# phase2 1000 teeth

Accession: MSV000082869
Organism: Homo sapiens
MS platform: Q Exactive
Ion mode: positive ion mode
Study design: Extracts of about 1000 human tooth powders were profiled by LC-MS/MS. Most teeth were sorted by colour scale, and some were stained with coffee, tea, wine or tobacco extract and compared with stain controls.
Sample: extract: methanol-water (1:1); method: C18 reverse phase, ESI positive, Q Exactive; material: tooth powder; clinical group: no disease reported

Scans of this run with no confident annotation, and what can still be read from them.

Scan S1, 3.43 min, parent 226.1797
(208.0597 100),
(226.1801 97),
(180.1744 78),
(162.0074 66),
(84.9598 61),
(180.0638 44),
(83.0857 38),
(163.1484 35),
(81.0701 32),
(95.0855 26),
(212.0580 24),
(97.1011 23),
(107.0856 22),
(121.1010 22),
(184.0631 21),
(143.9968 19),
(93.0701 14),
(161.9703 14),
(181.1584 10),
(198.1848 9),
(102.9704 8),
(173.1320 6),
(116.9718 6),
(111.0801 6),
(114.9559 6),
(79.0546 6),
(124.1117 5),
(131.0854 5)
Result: Ion formula C13H24NO2+; adduct and structure open. This scan alone may not settle the call.

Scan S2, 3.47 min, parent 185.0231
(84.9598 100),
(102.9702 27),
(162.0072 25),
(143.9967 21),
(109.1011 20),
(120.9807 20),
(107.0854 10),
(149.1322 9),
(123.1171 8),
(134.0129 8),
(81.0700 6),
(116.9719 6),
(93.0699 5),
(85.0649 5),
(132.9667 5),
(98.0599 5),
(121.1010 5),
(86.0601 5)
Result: Reads as calcium adduct ion (CaC5H9N2O3+). This scan alone may not settle the call. Confidence 0.91.

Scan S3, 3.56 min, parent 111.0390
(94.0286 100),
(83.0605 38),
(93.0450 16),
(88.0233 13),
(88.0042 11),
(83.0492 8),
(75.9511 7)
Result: Unknown.

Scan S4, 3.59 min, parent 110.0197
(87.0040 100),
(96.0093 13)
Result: Reads as magnesium adduct ion (MgC2H4N3O+). Confidence 0.92.

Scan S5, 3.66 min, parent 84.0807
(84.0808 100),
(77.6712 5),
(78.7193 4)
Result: Ion formula probably C5H10N+. This scan alone may not settle the call.

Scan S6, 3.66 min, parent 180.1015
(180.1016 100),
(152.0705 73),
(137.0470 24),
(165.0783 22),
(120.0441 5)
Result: Tentatively ethyl 4-(methylamino)benzoate, CCOC(=O)c1ccc(NC)cc1 (C10H13NO2, [M+H]+). Likely class: Benzene and substituted derivatives. Confidence 0.54.
Chance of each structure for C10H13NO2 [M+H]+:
ethyl 4-(methylamino)benzoate, CCOC(=O)c1ccc(NC)cc1 (0.54)
none of these (0.46)
Assigned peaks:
120.0441 = C7H6NO+ (C3H8O lost)
137.0470 = C7H7NO2+•
152.0705 = C8H10NO2+ (C2H4 lost)
165.0783 = C9H11NO2+•
180.1016 = precursor

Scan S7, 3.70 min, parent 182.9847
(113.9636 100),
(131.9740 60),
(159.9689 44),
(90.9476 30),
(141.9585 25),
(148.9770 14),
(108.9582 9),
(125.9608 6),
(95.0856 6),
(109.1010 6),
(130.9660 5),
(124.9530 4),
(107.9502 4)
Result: Reads as inorganic or metal-containing ion. Confidence 0.80.

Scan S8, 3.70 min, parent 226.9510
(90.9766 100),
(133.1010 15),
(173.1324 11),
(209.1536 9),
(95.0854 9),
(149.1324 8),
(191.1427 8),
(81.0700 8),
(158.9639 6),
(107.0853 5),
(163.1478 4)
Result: Reads as salt cluster ion (C3HO4F3Na3+). Confidence 0.97.

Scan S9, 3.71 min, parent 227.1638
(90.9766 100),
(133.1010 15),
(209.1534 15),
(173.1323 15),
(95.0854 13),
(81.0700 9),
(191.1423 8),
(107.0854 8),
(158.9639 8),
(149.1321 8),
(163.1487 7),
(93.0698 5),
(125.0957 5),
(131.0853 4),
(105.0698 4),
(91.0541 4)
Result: C13H23O3+; most likely C13H22O3 as [M+H]+. No structure assigned. Some main peaks are unassigned, so the spectrum may be mixed.

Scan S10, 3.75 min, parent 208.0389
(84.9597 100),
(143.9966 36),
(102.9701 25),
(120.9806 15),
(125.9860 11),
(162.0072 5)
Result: Reads as calcium adduct ion (CaC7H10N3O2+). Confidence 0.80.

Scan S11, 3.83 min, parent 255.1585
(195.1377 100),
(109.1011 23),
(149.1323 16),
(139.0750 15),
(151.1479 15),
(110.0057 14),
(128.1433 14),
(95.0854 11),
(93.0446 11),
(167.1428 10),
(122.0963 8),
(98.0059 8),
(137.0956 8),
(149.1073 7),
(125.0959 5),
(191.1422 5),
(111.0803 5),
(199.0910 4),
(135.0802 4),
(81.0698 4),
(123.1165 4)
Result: Mass differences fit C2H4O2 to 195.1377, C6H10O4 to 109.1011. Low-mass fragments fit 167.1428 C11H19O+, 151.1479 C11H19+, 149.1323 C11H17+, 149.1073 C9H13N2+, 125.0959 C8H13O+, 122.0963 C8H12N+, 109.1011 C8H13+, 95.0854 C7H11+, 93.0446 C5H5N2+.

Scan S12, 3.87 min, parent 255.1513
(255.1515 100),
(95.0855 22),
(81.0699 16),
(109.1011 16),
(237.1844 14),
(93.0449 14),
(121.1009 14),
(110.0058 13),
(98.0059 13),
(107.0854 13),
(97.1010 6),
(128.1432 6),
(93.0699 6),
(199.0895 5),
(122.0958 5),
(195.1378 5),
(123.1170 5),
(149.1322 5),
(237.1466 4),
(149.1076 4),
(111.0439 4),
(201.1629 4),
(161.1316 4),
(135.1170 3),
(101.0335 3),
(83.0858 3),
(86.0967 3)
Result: Mass differences fit C4H8 to 199.0895. Low-mass fragments fit 161.1316 C12H17+, 149.1322 C11H17+, 149.1076 C9H13N2+, 135.1170 C10H15+, 128.1432 C8H18N+, 123.1170 C9H15+, 122.0958 C8H12N+, 121.1009 C9H13+, 109.1011 C8H13+, 107.0854 C8H11+, 97.1010 C7H13+, 95.0855 C7H11+, 93.0699 C7H9+, 93.0449 C5H5N2+, 86.0967 C5H12N+, 83.0858 C6H11+, 81.0699 C6H9+. Tentative formulas, best first: C13H23N2OS+ (score 0.25, explains 83%).

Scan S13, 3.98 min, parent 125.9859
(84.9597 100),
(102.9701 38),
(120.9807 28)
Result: Reads as calcium adduct ion (CaC3H4NO2+). Confidence 0.65.

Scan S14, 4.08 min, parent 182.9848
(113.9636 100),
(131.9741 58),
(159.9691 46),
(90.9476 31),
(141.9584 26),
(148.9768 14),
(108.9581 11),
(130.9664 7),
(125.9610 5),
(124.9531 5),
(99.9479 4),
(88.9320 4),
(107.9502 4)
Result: Reads as iron adduct ion (FeC5H7N2O2+). Confidence 0.91.

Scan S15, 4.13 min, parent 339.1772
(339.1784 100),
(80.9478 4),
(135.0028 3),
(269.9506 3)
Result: Ion formula probably C16H28NaO6+. This ion alone may not settle the call.

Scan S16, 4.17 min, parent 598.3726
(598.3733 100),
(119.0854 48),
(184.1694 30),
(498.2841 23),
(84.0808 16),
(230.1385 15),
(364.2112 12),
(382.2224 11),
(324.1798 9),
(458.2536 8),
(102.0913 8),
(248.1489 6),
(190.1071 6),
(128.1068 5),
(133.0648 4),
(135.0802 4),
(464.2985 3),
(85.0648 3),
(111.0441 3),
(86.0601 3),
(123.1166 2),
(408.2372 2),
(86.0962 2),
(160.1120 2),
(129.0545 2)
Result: Tentative formulas, best first: C35H52NO7+ (score 0.78, explains 100%). Assuming C35H52NO7+: peaks explained: 498.2841 C29H40NO6+, 464.2985 C26H42NO6+, 458.2536 C26H36NO6+, 408.2372 C22H34NO6+, 382.2224 C20H32NO6+, 364.2112 C20H30NO5+, 324.1798 C17H26NO5+, 248.1489 C11H22NO5+, 230.1385 C11H20NO4+, 190.1071 C8H16NO4+, 184.1694 C11H22NO+, 160.1120 C11H14N+, 135.0802 C9H11O+, 133.0648 C9H9O+, 129.0545 C6H9O3+, 123.1166 C9H15+, 119.0854 C9H11+, 111.0441 C6H7O2+, 85.0648 C5H9O+.

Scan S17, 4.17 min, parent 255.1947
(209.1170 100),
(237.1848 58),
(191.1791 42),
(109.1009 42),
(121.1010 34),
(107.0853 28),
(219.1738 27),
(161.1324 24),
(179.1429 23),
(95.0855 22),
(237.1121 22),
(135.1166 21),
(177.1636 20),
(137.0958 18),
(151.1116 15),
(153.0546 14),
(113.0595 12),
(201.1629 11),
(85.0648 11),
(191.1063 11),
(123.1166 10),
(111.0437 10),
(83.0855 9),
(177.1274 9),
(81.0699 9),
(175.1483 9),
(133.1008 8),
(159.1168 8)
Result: Ion formula C15H27O3+; adduct and structure open. Confidence 1.00.
Assigned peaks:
81.0699 = C6H9+ (C9H18O3 lost)
83.0855 = C6H11+ (C9H16O3 lost)
85.0648 = C5H9O+ (C10H18O2 lost)
95.0855 = C7H11+ (C8H16O3 lost)
107.0853 = C8H11+ (C7H16O3 lost)
109.1009 = C8H13+ (C7H14O3 lost)
111.0437 = C6H7O2+ (C9H20O lost)
113.0595 = C6H9O2+ (C9H18O lost)
121.1010 = C9H13+ (C6H14O3 lost)
123.1166 = C9H15+ (C6H12O3 lost)
133.1008 = C10H13+ (C5H14O3 lost)
135.1166 = C10H15+ (C5H12O3 lost)
137.0958 = C9H13O+ (C6H14O2 lost)
151.1116 = C10H15O+ (C5H12O2 lost)
159.1168 = C12H15+ (C3H12O3 lost)
161.1324 = C12H17+ (C3H10O3 lost)
175.1483 = C13H19+ (C2H8O3 lost)
177.1274 = C12H17O+ (C3H10O2 lost)
177.1636 = C13H21+ (C2H6O3 lost)
179.1429 = C12H19O+ (C3H8O2 lost)
191.1791 = C14H23+ (CH2O2 + H2O lost)
201.1629 = C15H21+ (3 H2O lost)
219.1738 = C15H23O+ (2 H2O lost)
237.1848 = C15H25O2+ (H2O lost)

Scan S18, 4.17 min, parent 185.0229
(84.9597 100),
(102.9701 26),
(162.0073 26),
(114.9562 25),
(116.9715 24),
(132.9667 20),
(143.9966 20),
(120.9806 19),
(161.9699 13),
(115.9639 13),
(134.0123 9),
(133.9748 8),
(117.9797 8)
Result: Reads as inorganic or metal-containing ion. Confidence 0.80.

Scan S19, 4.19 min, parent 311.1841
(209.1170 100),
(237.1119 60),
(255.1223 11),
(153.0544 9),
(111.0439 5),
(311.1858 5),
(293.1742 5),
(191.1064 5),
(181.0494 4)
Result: C17H27O5+; most likely C17H26O5 as [M+H]+. No structure assigned. Confidence 0.83.
Assigned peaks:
111.0439 = C6H7O2+
153.0544 = C8H9O3+ (C9H18O2 lost)
181.0494 = C9H9O4+ (C8H18O lost)
191.1064 = C12H15O2+ (C5H12O3 lost)
209.1170 = C12H17O3+ (C5H10O2 lost)
237.1119 = C13H17O4+ (C4H10O lost)
255.1223 = C13H19O5+ (C4H8 lost)
293.1742 = C17H25O4+ (H2O lost)
311.1858 = precursor
